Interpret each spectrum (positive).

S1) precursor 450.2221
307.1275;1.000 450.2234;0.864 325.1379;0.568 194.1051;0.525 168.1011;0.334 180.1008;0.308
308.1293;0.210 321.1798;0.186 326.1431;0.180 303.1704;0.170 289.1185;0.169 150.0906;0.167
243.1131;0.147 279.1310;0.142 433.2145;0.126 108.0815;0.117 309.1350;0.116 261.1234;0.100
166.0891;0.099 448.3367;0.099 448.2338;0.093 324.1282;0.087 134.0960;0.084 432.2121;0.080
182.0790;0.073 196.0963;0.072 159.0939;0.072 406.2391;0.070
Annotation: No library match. Candidate ion formulas, none certain: C22H32N3O7+, score 0.77. If right, neutral C22H31N3O7, [M+H]+. Assuming C22H32N3O7+: assigned ions: 432.2121 C22H30N3O6+, 325.1379 C15H21N2O6+, 321.1798 C17H25N2O4+, 307.1275 C15H19N2O5+, 303.1704 C17H23N2O3+, 289.1185 C15H17N2O4+, 261.1234 C14H17N2O3+, 243.1131 C14H15N2O2+, 196.0963 C10H14NO3+, 180.1008 C10H14NO2+, 168.1011 C9H14NO2+, 150.0906 C9H12NO+, 134.0960 C9H12N+, 108.0815 C7H10N+. Neutral losses: C5H7NO3 to 321.1798. Elutes at 4.1 min.

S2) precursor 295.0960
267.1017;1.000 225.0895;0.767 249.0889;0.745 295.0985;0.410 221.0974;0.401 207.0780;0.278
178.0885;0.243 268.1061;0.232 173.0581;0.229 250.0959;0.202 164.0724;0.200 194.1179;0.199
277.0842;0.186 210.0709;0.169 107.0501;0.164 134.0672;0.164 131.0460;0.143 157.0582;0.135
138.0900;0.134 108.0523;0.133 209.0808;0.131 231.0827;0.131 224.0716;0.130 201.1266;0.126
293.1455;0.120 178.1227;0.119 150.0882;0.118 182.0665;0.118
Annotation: Likely formula C18H14O4 ([M+H]+, ion C18H15O4+). Elutes at 4.5 min.

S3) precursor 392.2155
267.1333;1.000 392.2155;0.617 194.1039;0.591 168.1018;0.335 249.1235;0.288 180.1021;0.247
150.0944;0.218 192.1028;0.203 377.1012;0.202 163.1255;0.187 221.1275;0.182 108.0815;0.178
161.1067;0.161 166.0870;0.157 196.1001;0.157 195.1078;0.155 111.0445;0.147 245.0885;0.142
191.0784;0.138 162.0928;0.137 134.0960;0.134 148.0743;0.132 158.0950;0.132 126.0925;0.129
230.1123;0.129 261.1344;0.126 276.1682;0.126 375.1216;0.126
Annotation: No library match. No formula scored well. Fragments with one fitting formula: 126.0925 C7H12NO+, 108.0815 C7H10N+. Elutes at 4.2 min.

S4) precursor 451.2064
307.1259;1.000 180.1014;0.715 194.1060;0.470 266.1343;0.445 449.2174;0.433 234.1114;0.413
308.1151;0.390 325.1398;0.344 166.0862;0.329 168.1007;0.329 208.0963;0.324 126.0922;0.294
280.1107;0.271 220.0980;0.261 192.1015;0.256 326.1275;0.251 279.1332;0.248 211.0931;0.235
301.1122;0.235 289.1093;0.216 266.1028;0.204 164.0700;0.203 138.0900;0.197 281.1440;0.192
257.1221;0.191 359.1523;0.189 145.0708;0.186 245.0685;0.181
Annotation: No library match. Candidate ion formulas, none certain: C22H31N2O8+, score 0.25. Fragments with one fitting formula: 126.0922 C7H12NO+. Elutes at 4.2 min.

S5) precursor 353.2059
196.0965;1.000(C10H14NO3+) 170.1177;0.159(C9H16NO2+) 136.0766;0.120(C8H10NO+) 197.0994;0.118 164.0702;0.093(C9H10NO2+) 138.0913;0.087(C8H12NO+)
140.1078;0.058(C8H14NO+) 137.0823;0.045 210.1145;0.044 351.2290;0.042 110.0965;0.039 110.0610;0.033
269.1900;0.033
Annotation: Best ion formula, uncertain: C18H29N2O5+. Estimated probability 0.68. Elutes at 4.5 min.

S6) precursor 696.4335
133.0865;1.000(C6H13O3+) 177.1106;0.441 696.4404;0.331(C30H66NO16+ precursor) 196.0951;0.277 182.0799;0.260(C9H12NO3+) 359.1559;0.230(C13H27O11+)
188.0690;0.206 679.4094;0.187(C30H63O16+) 694.2895;0.187 694.2525;0.186 372.1494;0.185(C13H26NO11+) 133.0640;0.183(C9H9O+)
694.3412;0.146 545.1498;0.139 305.1866;0.132 110.0746;0.131 355.1696;0.130(C25H23O2+) 400.1852;0.129
329.0990;0.128 361.1649;0.127(C20H25O6+) 347.1481;0.122(C19H23O6+) 374.1567;0.120 442.1893;0.119 178.1155;0.117
459.1762;0.115 147.0439;0.114(C9H7O2+) 229.1506;0.114 231.0668;0.112(C13H11O4+)
Annotation: Best ion formula, uncertain: C30H66NO16+. Estimated probability 0.75. Elutes at 4.2 min.

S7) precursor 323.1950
180.1018;1.000(C10H14NO2+) 108.0816;0.684(C7H10N+) 168.1022;0.512(C9H14NO2+) 245.1631;0.238 166.0864;0.200(C9H12NO2+) 138.0914;0.186(C8H12NO+)
156.1019;0.125(C8H14NO2+) 181.1050;0.114 124.0760;0.103(C7H10NO+) 150.0918;0.096(C9H12NO+) 162.0907;0.085(C10H12NO+) 121.0895;0.073
120.0806;0.068(C8H10N+) 167.0931;0.064 95.0855;0.051(C7H11+) 109.0850;0.051 232.1321;0.049(C14H18NO2+) 305.1848;0.044(C17H25N2O3+)
169.1036;0.039 232.0974;0.036 246.1679;0.036 198.1126;0.035 231.1256;0.035 164.0700;0.032
136.0746;0.032 196.0953;0.031
Annotation: Best ion formula, uncertain: C17H27N2O4+. Estimated probability 0.64. Elutes at 4.5 min.

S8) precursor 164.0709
136.0764;1.000(C8H10NO+) 117.0685;0.147 137.0779;0.131 108.0810;0.121(C7H10N+) 122.0610;0.118(C7H8NO+) 91.0548;0.113(C7H7+)
56.0626;0.085 136.1058;0.082 106.0304;0.078 92.0597;0.068 148.0689;0.062 94.0621;0.060
118.0633;0.060 132.0478;0.060 144.0833;0.060 100.8731;0.055 146.0874;0.055 93.0707;0.053(C7H9+)
106.0673;0.050 108.0461;0.050 135.0630;0.050 147.0777;0.050 93.0554;0.046 152.0598;0.046
128.9668;0.036
Annotation: Likely formula C9H9NO2 ([M+H]+, ion C9H10NO2+). Estimated probability 0.87. Elutes at 4.1 min.

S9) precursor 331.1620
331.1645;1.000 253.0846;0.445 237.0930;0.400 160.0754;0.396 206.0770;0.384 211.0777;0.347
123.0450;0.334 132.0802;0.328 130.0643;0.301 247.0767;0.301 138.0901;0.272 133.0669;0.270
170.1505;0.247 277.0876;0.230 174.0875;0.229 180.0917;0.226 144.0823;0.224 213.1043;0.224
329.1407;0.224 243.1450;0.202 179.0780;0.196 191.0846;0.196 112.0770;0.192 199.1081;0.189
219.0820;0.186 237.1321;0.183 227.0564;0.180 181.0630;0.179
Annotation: The ion is C16H24N2NaO4+. Another ion of the same compound would help confirm this. Elutes at 4.3 min.

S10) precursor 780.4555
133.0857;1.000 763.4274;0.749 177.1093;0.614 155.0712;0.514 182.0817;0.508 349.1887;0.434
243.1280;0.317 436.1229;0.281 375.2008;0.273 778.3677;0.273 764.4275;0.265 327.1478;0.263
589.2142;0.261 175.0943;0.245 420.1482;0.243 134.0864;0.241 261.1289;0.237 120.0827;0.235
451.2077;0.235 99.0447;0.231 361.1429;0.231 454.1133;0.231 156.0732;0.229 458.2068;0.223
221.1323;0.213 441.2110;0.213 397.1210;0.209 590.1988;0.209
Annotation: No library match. No formula scored well. Neutral losses: NH3 to 763.4274. Fragments with one fitting formula: 99.0447 C5H7O2+. Elutes at 4.2 min.

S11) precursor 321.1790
196.0961;1.000(C10H14NO3+) 180.1009;0.256(C10H14NO2+) 136.0750;0.195(C8H10NO+) 321.1790;0.191(C17H25N2O4+ precursor) 108.0805;0.175(C7H10N+) 178.0872;0.146(C10H12NO2+)
150.0900;0.134 137.0800;0.131(C5H13O4+) 174.1303;0.119 164.0718;0.115(C9H10NO2+) 182.1170;0.110(C10H16NO2+) 126.0902;0.099(C7H12NO+)
304.1619;0.098 152.0701;0.096(C8H10NO2+) 120.0816;0.094(C8H10N+) 222.1479;0.094(C13H20NO2+) 122.0934;0.094 214.1047;0.091
246.0912;0.089 276.1537;0.086 162.0543;0.080(C9H8NO2+) 213.1022;0.079 302.1419;0.076 190.1164;0.073
132.0830;0.069 138.0544;0.067(C7H8NO2+) 204.0610;0.067 187.0323;0.066
Annotation: Likely formula C17H24N2O4 ([M+H]+, ion C17H25N2O4+). This scan alone may not settle the call. Estimated probability 0.75. Elutes at 4.2 min.

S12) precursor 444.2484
301.1542;1.000(C17H21N2O3+) 180.1018;0.410(C10H14NO2+) 444.2464;0.280(C24H34N3O5+ precursor) 141.0659;0.177(C6H9N2O2+) 302.1567;0.174 317.1504;0.166(C17H21N2O4+)
152.0710;0.164(C8H10NO2+) 150.0554;0.126(C8H8NO2+) 319.1655;0.104(C17H23N2O4+) 154.0868;0.103(C8H12NO2+) 299.1384;0.095(C17H19N2O3+) 229.1318;0.095
227.1163;0.086(C14H15N2O+) 168.1014;0.085(C9H14NO2+) 283.1442;0.081(C17H19N2O2+) 214.1064;0.079(C10H16NO4+) 241.1353;0.077(C15H17N2O+) 133.0681;0.071
150.0917;0.064(C9H12NO+) 166.0858;0.064(C9H12NO2+) 426.2362;0.063(C24H32N3O4+) 228.1235;0.061(C11H18NO4+) 122.0597;0.059(C7H8NO+) 300.1306;0.054
181.1022;0.051 442.2345;0.050 257.1606;0.048 318.1512;0.048
Annotation: Likely formula C24H33N3O5 ([M+H]+, ion C24H34N3O5+). Estimated probability 0.85. Elutes at 4.6 min.

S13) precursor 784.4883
177.1128;1.000(C8H17O4+) 133.0861;0.933(C6H13O3+) 767.4605;0.453(C34H71O18+) 784.4879;0.429(C34H74NO18+ precursor) 475.2510;0.388 768.4620;0.297(C33H70NO18+)
221.1404;0.266(C13H19NO2+•) 175.0961;0.247(C8H15O4+) 131.0701;0.217(C6H11O3+) 265.1616;0.213 134.0881;0.184 180.1014;0.182(C10H14NO2+)
184.0945;0.153 166.0851;0.150(C9H12NO2+) 305.1870;0.122 782.2744;0.120 412.1313;0.114 448.1741;0.113
474.2322;0.113 182.0777;0.112 307.1649;0.111 476.2517;0.111 156.0762;0.106 325.1377;0.104
151.0882;0.102 476.2061;0.100 478.3085;0.098 339.1195;0.096
Annotation: Best ion formula, uncertain: C34H74NO18+. Likely class: Organooxygen compounds. Estimated probability 0.75. Elutes at 4.3 min.

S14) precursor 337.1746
166.0861;1.000(C9H12NO2+) 148.0761;0.951(C9H10NO+) 194.0818;0.872(C10H12NO3+) 152.0703;0.717(C8H10NO2+) 138.0905;0.535(C8H12NO+) 136.0762;0.508(C8H10NO+)
231.1480;0.460(C14H19N2O+) 236.1643;0.407(C14H22NO2+) 164.0713;0.400(C9H10NO2+) 196.0946;0.362 114.0550;0.334(C5H8NO2+) 122.0600;0.329(C7H8NO+)
142.0506;0.297(C6H8NO3+) 134.0602;0.280(C8H8NO+) 210.1141;0.279(C11H16NO3+) 124.0756;0.262(C7H10NO+) 237.1666;0.260 108.0795;0.239
176.0689;0.220 150.0538;0.219(C8H8NO2+) 106.0637;0.215 289.1516;0.210 259.1401;0.208 149.0840;0.196(C9H11NO+•)
126.0924;0.185(C7H12NO+) 273.1556;0.184 156.1022;0.170(C8H14NO2+) 162.0918;0.169(C10H12NO+)
Annotation: Best ion formula, uncertain: C17H25N2O5+. Estimated probability 0.81. Elutes at 4.3 min.

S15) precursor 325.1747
164.0703;1.000(C9H10NO2+) 136.0766;0.505(C8H10NO+) 210.0906;0.223(C14H12NO+) 182.0817;0.146(C9H12NO3+) 165.0742;0.077 126.0902;0.052(C7H12NO+)
122.0603;0.051(C7H8NO+) 137.0778;0.047 166.0815;0.033 180.1029;0.033 228.1011;0.031
Annotation: Likely formula C16H24N2O5 ([M+H]+, ion C16H25N2O5+). This scan alone may not settle the call. Estimated probability 0.76. Elutes at 4.2 min.

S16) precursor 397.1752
272.1272;1.000(C16H18NO3+) 351.1687;0.619(C21H23N2O3+) 190.0857;0.548(C11H12NO2+) 273.1298;0.165 352.1719;0.162 164.0707;0.131(C9H10NO2+)
118.0653;0.105(C8H8N+) 397.1765;0.085(C22H25N2O5+ precursor) 191.0902;0.061 212.1068;0.055(C14H14NO+) 130.0680;0.054 126.0920;0.046(C7H12NO+)
146.0983;0.042 150.0932;0.040 131.0724;0.040 274.1309;0.040 144.0812;0.038 117.0686;0.038
287.1642;0.038 213.1173;0.037 283.1595;0.036 198.0914;0.034 333.1728;0.033 180.1024;0.032
Annotation: Likely Benazeprilat, O=C(O)CN1C(=O)C(NC(CCc2ccccc2)C(=O)O)CCc2ccccc21 or a close isomer (C22H24N2O5, [M+H]+). Likely class: Carboxylic acids and derivatives. Estimated probability 0.83. Elutes at 4.3 min.
Chance of each structure for C22H24N2O5 [M+H]+: Benazeprilat, O=C(O)CN1C(=O)C(NC(CCc2ccccc2)C(=O)O)CCc2ccccc21 (83%); CC1(NC(CCc2ccccc2)C(=O)O)Cc2ccccc2N(CC(=O)O)C1=O (6%); CC(C(=O)O)N1C(=O)C(NC(CCc2ccccc2)C(=O)O)Cc2ccccc21 (4%); not listed (7%)

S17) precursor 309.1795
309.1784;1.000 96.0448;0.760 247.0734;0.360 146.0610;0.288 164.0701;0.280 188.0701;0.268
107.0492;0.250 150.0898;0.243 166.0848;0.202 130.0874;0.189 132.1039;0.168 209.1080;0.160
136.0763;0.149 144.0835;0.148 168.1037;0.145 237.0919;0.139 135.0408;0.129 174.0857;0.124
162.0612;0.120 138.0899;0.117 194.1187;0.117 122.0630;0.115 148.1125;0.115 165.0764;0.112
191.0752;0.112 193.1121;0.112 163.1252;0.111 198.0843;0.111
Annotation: Best ion formula, uncertain: C16H25N2O4+. This scan alone may not settle the call. Elutes at 4.2 min.

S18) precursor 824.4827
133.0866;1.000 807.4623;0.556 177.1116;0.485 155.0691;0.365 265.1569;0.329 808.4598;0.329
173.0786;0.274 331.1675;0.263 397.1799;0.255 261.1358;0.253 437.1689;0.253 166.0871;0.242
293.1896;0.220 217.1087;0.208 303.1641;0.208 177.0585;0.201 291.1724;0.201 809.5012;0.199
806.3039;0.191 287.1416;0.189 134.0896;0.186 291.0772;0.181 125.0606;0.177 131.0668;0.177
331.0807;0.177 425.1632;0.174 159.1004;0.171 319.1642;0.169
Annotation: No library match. No formula scored well. Neutral losses: NH3 to 807.4623. Fragments with one fitting formula: 133.0866 C6H13O3+, 125.0606 C7H9O2+. Elutes at 4.3 min.

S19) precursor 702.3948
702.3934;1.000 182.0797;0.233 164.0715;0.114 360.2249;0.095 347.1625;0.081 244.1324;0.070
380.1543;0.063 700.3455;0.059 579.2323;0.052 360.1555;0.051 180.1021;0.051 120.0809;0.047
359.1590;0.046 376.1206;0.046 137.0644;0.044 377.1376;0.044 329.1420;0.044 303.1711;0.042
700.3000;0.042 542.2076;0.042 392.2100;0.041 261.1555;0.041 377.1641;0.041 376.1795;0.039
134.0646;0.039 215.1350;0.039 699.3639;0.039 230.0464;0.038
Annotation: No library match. No formula scored well. Fragments with one fitting formula: 120.0809 C8H10N+. Elutes at 4.2 min.

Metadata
Source: Homo sapiens
Mass spectrometer: maXis
Sample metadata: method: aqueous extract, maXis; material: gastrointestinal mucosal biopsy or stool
Data set: Human dataset
Tags: Human, Gastrointestinal tract
